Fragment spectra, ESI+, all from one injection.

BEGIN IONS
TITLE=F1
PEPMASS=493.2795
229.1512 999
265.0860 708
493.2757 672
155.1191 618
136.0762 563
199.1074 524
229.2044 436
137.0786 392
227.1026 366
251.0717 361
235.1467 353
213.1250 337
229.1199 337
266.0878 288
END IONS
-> Not annotated. RT 119 s.

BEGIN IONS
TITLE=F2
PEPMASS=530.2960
217.1333 999 C13H17N2O+
245.1269 462 C14H17N2O2+
169.0967 309 C8H13N2O2+
316.1652 293 C17H22N3O3+
213.1223 245 C10H17N2O3+
120.0806 231 C8H10N+
116.0691 201
229.1529 159
263.1410 155 C17H17N3+•
268.1644 151 C13H22N3O3+
335.2352 141 C24H31O+
143.1180 138 C7H15N2O+
387.2392 128
460.2463 127 C27H32N4O3+•
END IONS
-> C27H40N5O6+; most likely C27H39N5O6 as [M+H]+. No structure assigned. Class: Polypeptides. RT 121 s.
Candidates for C27H39N5O6 [M+H]+, with the chance of each: CC(NC(=O)C(N)C(C)C)C(=O)N1CCCC1C(=O)NC(Cc1ccccc1)C(=O)N1CCCC1C(=O)O, p=0.44; CC(NC(=O)C1CCCN1C(=O)C(N)Cc1ccccc1)C(=O)NC(C(=O)N1CCCC1C(=O)O)C(C)C (in silico), p=0.04; none of these, p=0.52

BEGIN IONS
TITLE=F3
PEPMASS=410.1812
201.1137 999 C13H15NO+•
216.1386 720 C14H18NO+
202.1199 131
234.1469 123
120.0823 122
173.0837 116 C11H11NO+•
188.1062 110 C12H14NO+
218.1191 102
229.1568 101
172.0765 94
217.1427 84
171.1029 69
145.0863 60 C7H13O3+
86.0983 52
END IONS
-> Best ion formula, uncertain: C20H28NO8+. A better scan would help confirm this. RT 121 s.
Candidates for C20H27NO8 [M+H]+, with the chance of each: CC(C)CCC1=CC2C(=NC(CO)=C2OC(=O)C2OC(O)(CO)C(O)C2O)C=C1, p=0.11; CC(C)CCc1ccc2[nH]c(CO)c(OC(=O)C3OC(O)(CO)C(O)C3O)c2c1, p=0.10; none of these, p=0.79

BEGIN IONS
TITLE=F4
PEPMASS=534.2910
213.1232 999 C10H17N2O3+
126.0218 133
214.1248 122
335.2336 115 C22H29N3+•
116.0691 107
208.0659 99
460.2469 95
211.1442 70 C11H19N2O2+
157.0995 64
478.2598 60
181.0980 59
353.2477 58
317.2276 52
209.0921 52 C10H13N2O3+
END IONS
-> C26H40N5O7+; most likely C26H39N5O7 as [M+H]+. No structure assigned. RT 123 s.
Candidates for C26H39N5O7 [M+H]+, with the chance of each: CC(C)CC(NC(=O)C1CCCN1C(=O)C1CCC(=O)N1)C(=O)N1CCCC1C(=O)N1CCCC1C(=O)O (in silico), p=0.07; CCC(C)C(NC(=O)C1CCCN1C(=O)C1CCC(=O)N1)C(=O)N1CCCC1C(=O)N1CCCC1C(=O)O (in silico), p=0.05; none of these, p=0.88

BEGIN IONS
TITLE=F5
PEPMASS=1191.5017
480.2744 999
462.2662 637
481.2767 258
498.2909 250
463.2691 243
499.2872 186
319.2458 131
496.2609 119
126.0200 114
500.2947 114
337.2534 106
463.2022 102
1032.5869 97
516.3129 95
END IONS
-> Unknown. RT 127 s.

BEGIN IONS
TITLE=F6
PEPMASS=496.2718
126.0221 999 C2H8NO3S+
335.2364 386 C24H31O+
208.0633 336 C7H14NO4S+
460.2441 327
185.1311 306 C14H17+
317.2266 303 C24H29+
159.1159 275 C12H15+
478.2583 246
145.0995 207
133.0997 205
199.1478 200 C15H19+
209.1314 200 C16H17+
213.1649 197
227.1439 197
END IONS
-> Likely CC(CCC(=O)NCCS(=O)(=O)O)C1CCC2C3C(O)CC4CC(=O)CCC4(C)C3CC(O)C12C or a close isomer (C26H43NO7S, [M+H-H2O]+). Class: Steroids and steroid derivatives. RT 132 s.
Candidates, with the chance of each: CC(CCC(=O)NCCS(=O)(=O)O)C1CCC2C3C(O)CC4CC(=O)CCC4(C)C3CC(O)C12C as [M+H-H2O]+, p=0.19; CC(CCC(=O)NCCS(=O)(=O)O)C1CCC2C3CCC4CC(=O)CCC4(C)C3=CC(O)C12C as [M+H]+ (in silico), p=0.11; none of these, p=0.70

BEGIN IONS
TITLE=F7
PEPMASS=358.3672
358.3669 999 precursor
202.2159 130 C12H28NO+
184.2048 75 C12H26N+
356.3477 56
137.0596 44
200.2010 41 C12H26NO+
203.2202 34
185.2108 22
85.0280 16
356.2975 13
253.1417 12
189.0925 12
115.0557 11
242.0513 10
END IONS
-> Best ion formula, uncertain: C22H48NO2+. RT 144 s.

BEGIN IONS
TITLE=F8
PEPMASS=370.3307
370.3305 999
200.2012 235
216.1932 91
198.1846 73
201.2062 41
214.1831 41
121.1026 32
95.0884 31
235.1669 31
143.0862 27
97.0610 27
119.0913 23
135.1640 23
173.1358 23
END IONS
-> Ion formula C22H44NO3+; adduct and structure open. RT 146 s.

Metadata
Source: Mus musculus
Acquired on: impact
Genotype: ApoE knockout
Material: feces
Title: ApoE-Knockout Mice Hypoxia Antibiotics
Repository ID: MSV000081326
